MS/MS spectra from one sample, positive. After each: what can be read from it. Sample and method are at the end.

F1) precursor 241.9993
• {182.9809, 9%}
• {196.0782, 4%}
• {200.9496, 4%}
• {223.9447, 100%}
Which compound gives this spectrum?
Reads as inorganic or metal-containing ion. A better scan would help confirm this. Estimated probability 0.78. It comes off at 9.9 min. Energy setting: 35.

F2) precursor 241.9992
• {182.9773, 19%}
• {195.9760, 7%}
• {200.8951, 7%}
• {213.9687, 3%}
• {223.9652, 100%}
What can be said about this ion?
Reads as inorganic or metal-containing ion. A better scan would help confirm this. Estimated probability 0.78. It comes off at 9.9 min. Energy setting: 35.

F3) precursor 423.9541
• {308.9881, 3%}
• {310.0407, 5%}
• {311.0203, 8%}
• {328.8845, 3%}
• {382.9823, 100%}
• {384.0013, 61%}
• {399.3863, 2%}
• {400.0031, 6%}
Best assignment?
Reads as inorganic or metal-containing ion. A better scan would help confirm this. Estimated probability 0.78. It comes off at 9.9 min. Energy setting: 35.

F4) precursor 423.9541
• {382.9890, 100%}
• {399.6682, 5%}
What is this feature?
Reads as inorganic or metal-containing ion. A better scan would help confirm this. Estimated probability 0.78. It comes off at 9.9 min. Energy setting: 35.

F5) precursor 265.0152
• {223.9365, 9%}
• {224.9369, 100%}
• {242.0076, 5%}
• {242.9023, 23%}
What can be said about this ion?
Reads as inorganic or metal-containing ion. Estimated probability 0.65. It comes off at 9.9 min. Energy setting: 35.

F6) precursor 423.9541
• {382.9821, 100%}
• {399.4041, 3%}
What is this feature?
Reads as inorganic or metal-containing ion. A better scan would help confirm this. Estimated probability 0.78. It comes off at 9.9 min. Energy setting: 35.

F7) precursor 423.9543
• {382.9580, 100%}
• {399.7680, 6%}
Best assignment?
Reads as inorganic or metal-containing ion. A better scan would help confirm this. Estimated probability 0.78. It comes off at 9.9 min. Energy setting: 35.

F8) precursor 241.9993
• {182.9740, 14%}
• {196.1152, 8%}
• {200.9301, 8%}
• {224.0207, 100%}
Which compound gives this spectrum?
Reads as inorganic or metal-containing ion. A better scan would help confirm this. Estimated probability 0.78. It comes off at 9.9 min. Energy setting: 35.

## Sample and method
Listed for the study as a whole: Petroselinum crispum, blank sample
Acquired on: LTQ-FT (Thermo Fisher Scientific)
Sample: treatment: cultivation shelf grown, 15N labeled; cultivar: Paramount; tissue: root; organism: Petroselinum crispum
Study: LC-MS analysis of parsley
Accession: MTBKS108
